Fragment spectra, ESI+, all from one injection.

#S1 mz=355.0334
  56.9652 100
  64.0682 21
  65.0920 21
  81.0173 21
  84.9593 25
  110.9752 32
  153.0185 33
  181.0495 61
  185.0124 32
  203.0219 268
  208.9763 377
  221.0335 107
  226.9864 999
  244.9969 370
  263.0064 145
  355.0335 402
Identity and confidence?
Reads as metal adduct ion. (p = 0.71). Retention 161 s.

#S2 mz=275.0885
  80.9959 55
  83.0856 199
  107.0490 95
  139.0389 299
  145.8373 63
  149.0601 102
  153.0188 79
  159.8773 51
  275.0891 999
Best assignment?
Tentative composition C13H16NaO5+. This ion alone may not settle the call. (p = 0.81). Retention 163 s.
Annotated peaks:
  83.0856 C6H11+
  107.0490 C7H7O+
  139.0389 C7H7O3+
  149.0601 C9H9O2+
  153.0188 C7H5O4+
  275.0891 C13H16NaO5+ precursor

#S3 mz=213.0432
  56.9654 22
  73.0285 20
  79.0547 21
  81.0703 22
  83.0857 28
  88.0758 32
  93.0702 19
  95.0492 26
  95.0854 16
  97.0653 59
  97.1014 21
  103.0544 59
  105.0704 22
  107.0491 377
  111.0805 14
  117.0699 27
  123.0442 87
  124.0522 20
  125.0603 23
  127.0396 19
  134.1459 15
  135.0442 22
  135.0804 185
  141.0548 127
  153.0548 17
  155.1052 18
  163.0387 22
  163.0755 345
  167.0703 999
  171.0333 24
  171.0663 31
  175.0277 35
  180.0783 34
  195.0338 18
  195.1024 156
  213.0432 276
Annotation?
By mass alone: 123.0442 C7H7O2+, 107.0491 C7H7O+, 103.0544 C8H7+, 97.0653 C6H9O+. Retention 164 s.

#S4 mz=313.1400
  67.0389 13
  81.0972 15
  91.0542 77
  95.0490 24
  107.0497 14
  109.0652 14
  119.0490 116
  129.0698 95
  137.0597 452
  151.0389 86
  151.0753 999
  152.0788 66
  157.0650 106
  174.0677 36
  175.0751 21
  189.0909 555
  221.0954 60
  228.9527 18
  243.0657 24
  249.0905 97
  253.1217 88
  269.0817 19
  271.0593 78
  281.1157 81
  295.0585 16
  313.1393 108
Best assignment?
By mass alone: 137.0597 C8H9O2+, 129.0698 C10H9+, 91.0542 C7H7+. Retention 164 s.

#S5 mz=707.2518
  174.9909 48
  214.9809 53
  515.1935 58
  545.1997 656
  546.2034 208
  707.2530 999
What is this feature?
C32H44NaO16+; most likely C32H44O16 as [M+Na]+. No structure assigned. (p = 0.88). Retention 164 s.
Annotated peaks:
  515.1935 C18H36NaO15+
  545.1997 C26H34NaO11+
  707.2530 C32H44NaO16+ precursor
Structure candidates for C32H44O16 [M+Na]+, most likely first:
  Clemastanin B, COc1cc(CC2COC(c3ccc(OC4OC(CO)C(O)C(O)C4O)c(OC)c3)C2CO)ccc1OC1OC(CO)C(O)C(O)C1O (0.38)
  none of these (0.62)

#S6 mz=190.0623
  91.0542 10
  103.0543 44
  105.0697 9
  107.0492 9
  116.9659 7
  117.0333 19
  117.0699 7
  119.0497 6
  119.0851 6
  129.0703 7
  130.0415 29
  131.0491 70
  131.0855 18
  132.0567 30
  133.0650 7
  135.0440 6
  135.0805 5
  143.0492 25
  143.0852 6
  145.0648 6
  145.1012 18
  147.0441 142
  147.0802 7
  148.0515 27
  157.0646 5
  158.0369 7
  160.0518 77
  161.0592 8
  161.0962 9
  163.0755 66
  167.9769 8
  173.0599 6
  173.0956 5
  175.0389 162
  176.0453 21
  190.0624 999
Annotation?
Likely calcium adduct ion: CaC5H14N2O3+. (p = 0.51). Retention 168 s.

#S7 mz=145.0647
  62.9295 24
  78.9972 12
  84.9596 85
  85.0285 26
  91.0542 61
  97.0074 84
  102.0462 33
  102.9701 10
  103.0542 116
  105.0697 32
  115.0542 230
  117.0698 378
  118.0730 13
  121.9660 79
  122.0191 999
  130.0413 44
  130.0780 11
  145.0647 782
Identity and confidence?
Composition C10H9O+; not identified further. Retention 169 s.

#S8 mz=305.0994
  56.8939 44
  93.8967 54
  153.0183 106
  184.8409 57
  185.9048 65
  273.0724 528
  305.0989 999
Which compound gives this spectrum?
Tentative composition C14H18NaO6+. (p = 0.78). Retention 171 s.
Annotated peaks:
  153.0183 C7H5O4+
  273.0724 C13H14NaO5+
  305.0989 C14H18NaO6+ precursor

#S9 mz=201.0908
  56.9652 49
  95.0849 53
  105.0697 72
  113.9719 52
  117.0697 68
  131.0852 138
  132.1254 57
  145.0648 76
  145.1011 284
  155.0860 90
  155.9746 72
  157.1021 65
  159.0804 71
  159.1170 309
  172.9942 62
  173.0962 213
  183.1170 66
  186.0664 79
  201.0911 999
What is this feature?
Composition C13H13O2+; not identified further. (p = 1.00). Retention 172 s.
Annotated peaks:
  105.0697 C8H9+
  117.0697 C9H9+
  131.0852 C10H11+
  145.0648 C10H9O+
  145.1011 C11H13+
  155.0860 C12H11+
  157.1021 C12H13+
  159.0804 C11H11O+
  173.0962 C12H13O+
  201.0911 C13H13O2+ precursor
Structure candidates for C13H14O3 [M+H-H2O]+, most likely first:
  Eupatoriochromene, CC(=O)c1cc2c(cc1O)OC(C)(C)C=C2 (0.10)
  none of these (0.90)

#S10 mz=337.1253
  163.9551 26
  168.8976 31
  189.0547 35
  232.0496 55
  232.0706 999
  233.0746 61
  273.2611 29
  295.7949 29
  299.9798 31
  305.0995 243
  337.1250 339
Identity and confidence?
C15H22NaO7+; most likely C15H22O7 as [M+Na]+. No structure assigned. (p = 0.85). Retention 172 s.
Annotated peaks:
  232.0706 C11H13NaO4+•
  305.0995 C14H18NaO6+
  337.1250 C15H22NaO7+ precursor
Structure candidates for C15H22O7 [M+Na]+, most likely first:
  COc1cc(C=CCO)cc(OC)c1OC(CO)C(O)CO (in silico) (0.18)
  none of these (0.82)

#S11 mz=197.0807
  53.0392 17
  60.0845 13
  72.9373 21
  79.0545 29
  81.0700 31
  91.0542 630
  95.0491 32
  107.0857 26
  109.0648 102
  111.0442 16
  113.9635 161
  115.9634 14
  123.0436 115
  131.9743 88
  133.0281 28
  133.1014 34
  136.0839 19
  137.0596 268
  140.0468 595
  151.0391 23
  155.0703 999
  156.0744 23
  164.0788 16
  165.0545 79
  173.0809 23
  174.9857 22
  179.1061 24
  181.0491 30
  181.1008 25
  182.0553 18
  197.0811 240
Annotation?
Tentative composition C10H13O4+. This spectrum alone may not be enough to confirm it. (p = 0.82). Retention 174 s.
Annotated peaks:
  91.0542 C7H7+
  109.0648 C7H9O+
  123.0436 C7H7O2+
  137.0596 C8H9O2+
  140.0468 C7H8O3+•
  155.0703 C8H11O3+
  165.0545 C9H9O3+
  197.0811 C10H13O4+ precursor
Structure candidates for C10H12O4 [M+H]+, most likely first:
  3',5'-Dimethoxy-4'-hydroxyacetophenone, COc1cc(C(C)=O)cc(OC)c1O (0.40)
  none of these (0.60)

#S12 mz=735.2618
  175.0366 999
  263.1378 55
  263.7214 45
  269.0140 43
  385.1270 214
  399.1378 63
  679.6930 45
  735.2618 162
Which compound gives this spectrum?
Tentative composition C37H44NaO14+. (p = 0.66). Retention 175 s.
Annotated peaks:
  175.0366 C8H8NaO3+
  269.0140 C7H9O11+
  399.1378 C29H19O2+
  735.2618 C37H44NaO14+ precursor
Structure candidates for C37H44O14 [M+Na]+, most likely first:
  COc1cc(C(O)C(CO)Oc2ccc(C(O)C(CO)Oc3ccc(C(O)C(CO)c4ccc(O)c(OC)c4)cc3OC)cc2OC)ccc1O (0.13)
  none of these (0.87)

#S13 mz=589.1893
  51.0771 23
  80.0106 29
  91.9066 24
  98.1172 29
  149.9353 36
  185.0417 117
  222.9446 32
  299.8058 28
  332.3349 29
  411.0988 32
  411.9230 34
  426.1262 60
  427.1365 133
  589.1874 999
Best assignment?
Tentative composition C27H34NaO13+. Retention 178 s.

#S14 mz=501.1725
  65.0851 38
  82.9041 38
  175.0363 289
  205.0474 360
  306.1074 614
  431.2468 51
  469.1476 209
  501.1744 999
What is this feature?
Tentative composition C24H30NaO10+. (p = 0.54). Retention 184 s.
Annotated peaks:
  175.0363 C8H8NaO3+
  205.0474 C9H10NaO4+
  306.1074 C14H19NaO6+•
  469.1476 C23H26NaO9+
  501.1744 C24H30NaO10+ precursor

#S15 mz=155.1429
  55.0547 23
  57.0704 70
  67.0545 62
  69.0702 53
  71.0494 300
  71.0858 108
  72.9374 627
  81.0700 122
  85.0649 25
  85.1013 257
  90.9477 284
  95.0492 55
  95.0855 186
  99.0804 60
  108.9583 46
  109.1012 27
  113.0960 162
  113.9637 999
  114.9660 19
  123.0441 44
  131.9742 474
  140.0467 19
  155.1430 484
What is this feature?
C10H19O+; most likely C10H18O as [M+H]+. No structure assigned. Much of the strong signal is not assigned to this ion. Retention 185 s.

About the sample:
Source given for the study: C57BL/6N
Acquired on: Q Exactive
Preparation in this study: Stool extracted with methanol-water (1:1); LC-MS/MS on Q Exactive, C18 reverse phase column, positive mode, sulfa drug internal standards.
Time: surgery
Extract: methanol-water (1:1)
Method: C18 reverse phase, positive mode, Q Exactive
Latitude and longitude as deposited: 42.06 N, 87.67 W
Material: rodent bedding
Study: ONR Primary - Stool
Keywords: sleep, GNPS, ONR, Stool, Metabolomics
